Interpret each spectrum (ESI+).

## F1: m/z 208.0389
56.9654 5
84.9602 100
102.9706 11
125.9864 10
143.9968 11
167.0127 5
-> Reads as inorganic or metal-containing ion. RT = 14.2 min

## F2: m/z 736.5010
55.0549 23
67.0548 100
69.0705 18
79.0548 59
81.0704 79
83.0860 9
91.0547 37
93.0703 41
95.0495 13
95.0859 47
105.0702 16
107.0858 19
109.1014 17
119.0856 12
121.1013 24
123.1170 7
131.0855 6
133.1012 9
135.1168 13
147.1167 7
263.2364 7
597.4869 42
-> By mass alone: 147.1167 C11H15+, 135.1168 C10H15+, 133.1012 C10H13+, 131.0855 C10H11+, 123.1170 C9H15+, 121.1013 C9H13+, 119.0856 C9H11+, 109.1014 C8H13+, 107.0858 C8H11+, 105.0702 C8H9+, 95.0859 C7H11+, 95.0495 C6H7O+, 93.0703 C7H9+, 91.0547 C7H7+, 83.0860 C6H11+, 81.0704 C6H9+, 79.0548 C6H7+, 69.0705 C5H9+, 67.0548 C5H7+, 55.0549 C4H7+. Commonly read as 91.0547 (benzyl or tropylium), though other structures fit. Formula candidates: C41H70NO10+ (score 0.13, explains 100%). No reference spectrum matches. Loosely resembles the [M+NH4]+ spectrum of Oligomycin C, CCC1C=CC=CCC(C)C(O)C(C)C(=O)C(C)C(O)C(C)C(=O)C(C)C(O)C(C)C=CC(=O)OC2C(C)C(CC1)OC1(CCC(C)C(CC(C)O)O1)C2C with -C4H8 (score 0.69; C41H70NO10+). RT = 14.2 min

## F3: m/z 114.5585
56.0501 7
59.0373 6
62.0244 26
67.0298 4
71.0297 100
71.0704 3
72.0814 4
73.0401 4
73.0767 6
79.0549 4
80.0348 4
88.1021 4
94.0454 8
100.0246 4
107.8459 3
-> No formula scored well. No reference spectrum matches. RT = 14.3 min

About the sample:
Sample origin: Arabidopsis thaliana
Acquired on: Q Exactive
Study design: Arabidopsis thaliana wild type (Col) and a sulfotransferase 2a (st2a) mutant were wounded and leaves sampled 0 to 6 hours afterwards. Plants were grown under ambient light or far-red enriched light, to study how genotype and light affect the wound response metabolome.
Material: leaves
Setting: ambient light
Time: 0 h after wounding
Extract: methanol-water (1:1)
Treatment: wounding
Genotype: sulfotransferase 2a mutant
Method: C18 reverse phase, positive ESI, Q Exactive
Study: Athaliana WT mutant 0-6h positive mode
